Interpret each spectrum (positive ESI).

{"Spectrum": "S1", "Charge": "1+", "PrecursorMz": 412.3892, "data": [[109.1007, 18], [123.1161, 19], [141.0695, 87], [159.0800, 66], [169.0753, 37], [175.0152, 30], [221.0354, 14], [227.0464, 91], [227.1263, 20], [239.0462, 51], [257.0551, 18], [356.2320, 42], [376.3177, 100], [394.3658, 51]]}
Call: By mass alone: 141.0695 C11H9+, 123.1161 C9H15+, 109.1007 C8H13+. RT 1444 s.

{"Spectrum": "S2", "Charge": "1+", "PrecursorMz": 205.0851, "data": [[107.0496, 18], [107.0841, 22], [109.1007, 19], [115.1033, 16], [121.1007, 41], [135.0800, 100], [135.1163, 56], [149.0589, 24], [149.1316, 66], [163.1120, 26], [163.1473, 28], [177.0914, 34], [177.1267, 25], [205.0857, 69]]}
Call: Best ion formula, uncertain: C12H13O3+. RT 1446 s.

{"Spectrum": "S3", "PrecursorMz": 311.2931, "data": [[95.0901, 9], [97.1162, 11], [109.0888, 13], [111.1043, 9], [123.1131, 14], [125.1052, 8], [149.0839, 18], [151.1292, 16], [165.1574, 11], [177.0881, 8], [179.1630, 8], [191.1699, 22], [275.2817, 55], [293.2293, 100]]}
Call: Best ion formula, uncertain: C20H39O2+. Some main peaks are unassigned, so the spectrum may be mixed. RT 1448 s.

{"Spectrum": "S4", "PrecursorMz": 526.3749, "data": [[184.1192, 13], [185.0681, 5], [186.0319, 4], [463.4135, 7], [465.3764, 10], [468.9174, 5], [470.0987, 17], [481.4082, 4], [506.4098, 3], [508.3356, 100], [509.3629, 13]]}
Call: Best ion formula, uncertain: C26H55NO7P+. What was isolated is the M+2 isotope of that ion. (p = 0.52). RT 1452 s.

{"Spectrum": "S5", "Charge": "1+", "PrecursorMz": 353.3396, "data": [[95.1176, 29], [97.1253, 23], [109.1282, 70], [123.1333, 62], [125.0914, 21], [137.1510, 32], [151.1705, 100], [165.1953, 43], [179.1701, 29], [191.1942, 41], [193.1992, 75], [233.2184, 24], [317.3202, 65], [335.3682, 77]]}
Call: Ion formula C23H45O2+; adduct and structure open. A better scan would help confirm this. Some main peaks are unassigned, so the spectrum may be mixed. RT 1454 s.

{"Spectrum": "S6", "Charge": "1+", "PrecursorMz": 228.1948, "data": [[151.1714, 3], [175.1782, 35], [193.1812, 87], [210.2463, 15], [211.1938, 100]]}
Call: Ion formula C13H26NO2+; adduct and structure open. A better scan would help confirm this. RT 1455 s.

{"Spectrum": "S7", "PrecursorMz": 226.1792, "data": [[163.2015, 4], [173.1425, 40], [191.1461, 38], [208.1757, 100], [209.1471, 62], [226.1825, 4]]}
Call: Ion formula C13H24NO2+; adduct and structure open. A better scan would help confirm this. Some main peaks are unassigned, so the spectrum may be mixed. RT 1456 s.

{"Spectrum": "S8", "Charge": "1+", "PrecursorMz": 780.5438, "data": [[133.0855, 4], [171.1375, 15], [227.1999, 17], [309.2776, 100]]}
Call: C40H78NO13+; most likely C40H74O13 as [M+NH4]+. No structure assigned. (p = 0.83). RT 1457 s.
Structure candidates for C40H74O13 [M+NH4]+, most likely first: CCCCCCCCC=CCCCCCCCC(=O)OCCOCCOCCOCCOCCOCCOCCOCCOC(=O)CCCCC(=O)O (in silico) (19%) | other (81%)
Peak formulas, by exact mass: 309.2776: C20H37O2+ | 227.1999: C14H27O2+ | 171.1375: C10H19O2+ | 133.0855: C6H13O3+

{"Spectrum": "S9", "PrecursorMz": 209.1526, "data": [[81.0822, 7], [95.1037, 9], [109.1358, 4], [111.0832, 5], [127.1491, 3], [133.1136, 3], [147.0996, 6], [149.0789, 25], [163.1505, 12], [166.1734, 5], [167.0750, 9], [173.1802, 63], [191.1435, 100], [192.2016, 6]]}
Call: Best ion formula, uncertain: C13H21O2+. RT 1460 s.

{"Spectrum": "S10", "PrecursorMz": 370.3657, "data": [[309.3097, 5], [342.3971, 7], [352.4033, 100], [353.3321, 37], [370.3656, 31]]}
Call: Ion formula C23H48NO2+; adduct and structure open. A better scan would help confirm this. Some main peaks are unassigned, so the spectrum may be mixed. RT 1465 s.

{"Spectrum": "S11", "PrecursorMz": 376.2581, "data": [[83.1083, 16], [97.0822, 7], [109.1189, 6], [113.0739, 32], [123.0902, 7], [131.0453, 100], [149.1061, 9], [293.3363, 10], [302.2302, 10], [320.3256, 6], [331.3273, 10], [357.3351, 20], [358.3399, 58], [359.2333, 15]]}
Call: Best ion formula, uncertain: C21H34N3O3+. A better scan would help confirm this. RT 1472 s.

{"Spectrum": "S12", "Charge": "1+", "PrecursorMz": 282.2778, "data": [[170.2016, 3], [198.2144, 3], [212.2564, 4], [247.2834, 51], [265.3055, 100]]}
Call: Ion formula C18H36NO+; adduct and structure open. A better scan would help confirm this. Some main peaks are unassigned, so the spectrum may be mixed. RT 1473 s.

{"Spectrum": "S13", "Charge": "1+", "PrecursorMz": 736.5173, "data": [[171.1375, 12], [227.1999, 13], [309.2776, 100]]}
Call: C38H74NO12+; most likely C38H70O12 as [M+NH4]+. No structure assigned. (p = 0.76). RT 1482 s.
Structure candidates for C38H70O12 [M+NH4]+, most likely first: CCCCCCCCC=CCCCCCCCC(=O)OCCOCCOCCOCCOCCOCCOCCOC(=O)CCCCC(=O)O (in silico) (20%) | other (80%)
Peak formulas, by exact mass: 309.2776: C20H37O2+ | 227.1999: C14H27O2+ | 171.1375: C10H19O2+

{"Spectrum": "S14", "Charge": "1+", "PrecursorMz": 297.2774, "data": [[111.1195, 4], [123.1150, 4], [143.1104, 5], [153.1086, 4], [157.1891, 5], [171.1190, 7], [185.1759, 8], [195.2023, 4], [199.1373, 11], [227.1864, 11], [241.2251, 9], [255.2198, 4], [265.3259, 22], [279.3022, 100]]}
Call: Best ion formula, uncertain: C19H37O2+. Some main peaks are unassigned, so the spectrum may be mixed. RT 1486 s.

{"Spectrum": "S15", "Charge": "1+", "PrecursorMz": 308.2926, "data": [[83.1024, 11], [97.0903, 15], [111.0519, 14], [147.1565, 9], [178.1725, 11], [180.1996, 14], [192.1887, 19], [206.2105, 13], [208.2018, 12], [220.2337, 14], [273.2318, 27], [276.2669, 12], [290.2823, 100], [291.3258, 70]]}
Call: Mass differences fit H2O to 290.2823, CH4O to 276.2669. RT 1491 s.

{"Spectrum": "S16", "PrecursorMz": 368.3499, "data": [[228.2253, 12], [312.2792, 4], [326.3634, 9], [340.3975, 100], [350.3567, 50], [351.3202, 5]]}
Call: Best ion formula, uncertain: C23H46NO2+. A better scan would help confirm this. Some main peaks are unassigned, so the spectrum may be mixed. RT 1494 s.

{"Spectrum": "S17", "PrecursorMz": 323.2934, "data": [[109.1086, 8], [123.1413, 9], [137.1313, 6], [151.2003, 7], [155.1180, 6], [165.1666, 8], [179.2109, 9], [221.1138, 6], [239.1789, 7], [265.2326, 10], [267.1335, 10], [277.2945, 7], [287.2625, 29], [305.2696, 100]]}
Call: Ion formula C21H39O2+; adduct and structure open. A better scan would help confirm this. Some main peaks are unassigned, so the spectrum may be mixed. RT 1495 s.

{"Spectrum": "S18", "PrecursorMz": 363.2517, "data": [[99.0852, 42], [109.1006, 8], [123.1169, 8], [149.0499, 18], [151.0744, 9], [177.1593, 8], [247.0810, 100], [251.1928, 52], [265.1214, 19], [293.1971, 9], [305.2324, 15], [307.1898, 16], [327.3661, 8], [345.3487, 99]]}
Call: Ion formula C22H35O4+; adduct and structure open. A better scan would help confirm this. RT 1496 s.

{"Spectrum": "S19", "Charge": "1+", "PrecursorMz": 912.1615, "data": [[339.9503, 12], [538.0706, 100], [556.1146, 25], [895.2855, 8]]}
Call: [M+H]+ of C27H44N7O20P3S; best candidate, uncertain: 3-Hydroxy-3-methylglutaryl-CoA, CC(O)(CC(=O)O)CC(=O)SCCNC(=O)CCNC(=O)C(O)C(C)(C)COP(=O)(O)OP(=O)(O)OCC1OC(n2cnc3c(N)ncnc32)C(O)C1OP(=O)(O)O. (p = 0.61). RT 1501 s.
Structure candidates for C27H44N7O20P3S [M+H]+, most likely first: 3-Hydroxy-3-methylglutaryl-CoA, CC(O)(CC(=O)O)CC(=O)SCCNC(=O)CCNC(=O)C(O)C(C)(C)COP(=O)(O)OP(=O)(O)OCC1OC(n2cnc3c(N)ncnc32)C(O)C1OP(=O)(O)O (61%) | 3-Hydroxyadipyl-CoA, CC(C)(COP(=O)(O)OP(=O)(O)OCC1OC(n2cnc3c(N)ncnc32)C(O)C1OP(=O)(O)O)C(O)C(=O)NCCC(=O)NCCSC(=O)CC(O)CCC(=O)O (4%) | other (35%)

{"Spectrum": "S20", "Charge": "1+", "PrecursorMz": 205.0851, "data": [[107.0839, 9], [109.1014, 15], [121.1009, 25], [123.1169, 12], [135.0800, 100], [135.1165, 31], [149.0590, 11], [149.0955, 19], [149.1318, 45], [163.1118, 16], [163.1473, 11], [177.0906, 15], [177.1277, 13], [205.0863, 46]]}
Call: Best ion formula, uncertain: C12H13O3+. (p = 0.71). RT 1507 s.
Peak formulas, by exact mass: 205.0863: precursor | 177.0906: C11H13O2+ | 149.0955: C10H13O+ | 149.0590: C9H9O2+ | 135.0800: C9H11O+ | 121.1009: C9H13+

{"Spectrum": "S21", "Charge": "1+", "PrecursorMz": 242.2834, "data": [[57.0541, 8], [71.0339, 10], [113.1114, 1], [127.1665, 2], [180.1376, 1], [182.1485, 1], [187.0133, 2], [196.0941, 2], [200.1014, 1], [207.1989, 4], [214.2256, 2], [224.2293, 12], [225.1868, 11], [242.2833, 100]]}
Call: Best ion formula, uncertain: C16H36N+. RT 1511 s.

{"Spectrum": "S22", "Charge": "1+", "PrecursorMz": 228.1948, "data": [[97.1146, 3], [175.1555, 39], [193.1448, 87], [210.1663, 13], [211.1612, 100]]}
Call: Best ion formula, uncertain: C13H26NO2+. A better scan would help confirm this. RT 1515 s.

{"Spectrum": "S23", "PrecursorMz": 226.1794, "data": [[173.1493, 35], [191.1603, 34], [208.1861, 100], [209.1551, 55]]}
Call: Ion formula C13H24NO2+; adduct and structure open. A better scan would help confirm this. Some main peaks are unassigned, so the spectrum may be mixed. RT 1516 s.

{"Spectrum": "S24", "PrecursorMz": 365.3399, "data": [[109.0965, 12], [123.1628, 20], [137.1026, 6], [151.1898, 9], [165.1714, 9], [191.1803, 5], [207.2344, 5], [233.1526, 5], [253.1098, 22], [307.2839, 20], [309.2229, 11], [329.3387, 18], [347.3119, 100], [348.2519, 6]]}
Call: Best ion formula, uncertain: C24H45O2+. RT 1518 s.

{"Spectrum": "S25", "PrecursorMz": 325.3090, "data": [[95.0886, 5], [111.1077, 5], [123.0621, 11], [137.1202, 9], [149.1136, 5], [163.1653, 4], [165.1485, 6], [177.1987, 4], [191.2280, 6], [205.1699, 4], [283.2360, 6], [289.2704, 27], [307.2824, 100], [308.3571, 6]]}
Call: Ion formula C21H41O2+; adduct and structure open. A better scan would help confirm this. Some main peaks are unassigned, so the spectrum may be mixed. RT 1533 s.

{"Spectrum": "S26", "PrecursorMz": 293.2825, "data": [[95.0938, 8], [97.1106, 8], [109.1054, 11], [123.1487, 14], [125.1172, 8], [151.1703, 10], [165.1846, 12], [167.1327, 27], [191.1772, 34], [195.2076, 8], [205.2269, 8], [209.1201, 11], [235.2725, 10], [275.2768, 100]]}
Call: Ion formula C20H37O+; adduct and structure open. A better scan would help confirm this. Some main peaks are unassigned, so the spectrum may be mixed. RT 1535 s.

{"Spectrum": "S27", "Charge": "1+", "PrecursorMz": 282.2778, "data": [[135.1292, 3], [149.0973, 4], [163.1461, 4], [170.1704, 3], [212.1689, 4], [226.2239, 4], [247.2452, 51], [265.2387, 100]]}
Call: Best ion formula, uncertain: C18H36NO+. RT 1536 s.

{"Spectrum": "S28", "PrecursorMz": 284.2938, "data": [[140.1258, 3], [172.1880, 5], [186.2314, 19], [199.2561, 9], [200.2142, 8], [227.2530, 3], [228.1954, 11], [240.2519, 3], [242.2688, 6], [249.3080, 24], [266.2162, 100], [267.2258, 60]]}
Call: Best ion formula, uncertain: C18H38NO+. RT 1548 s.

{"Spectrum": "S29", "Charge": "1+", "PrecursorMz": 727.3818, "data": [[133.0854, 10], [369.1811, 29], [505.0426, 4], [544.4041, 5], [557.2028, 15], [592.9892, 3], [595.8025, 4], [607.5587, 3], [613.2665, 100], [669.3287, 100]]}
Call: By mass alone: 133.0854 C6H13O3+. Formula candidates: C32H59N2O16+ (score 0.16, explains 70%). RT 1550 s.

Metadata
Sample origin: Homo sapiens
MS platform: LTQ Orbitrap Velos
Study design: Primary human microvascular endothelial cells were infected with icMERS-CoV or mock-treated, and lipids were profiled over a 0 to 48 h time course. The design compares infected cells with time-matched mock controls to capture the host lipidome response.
Sample metadata: material: primary human microvascular endothelial cells; time: 36 h; treatment: mock infection; method: lipidomics, positive mode, HSS T3 column, LTQ Orbitrap Velos; extract: MPLEx chloroform phase (lipids)
Study: Primary human microvascular endothelial cells lipidome response to an icMERS (GNPS)
Accession: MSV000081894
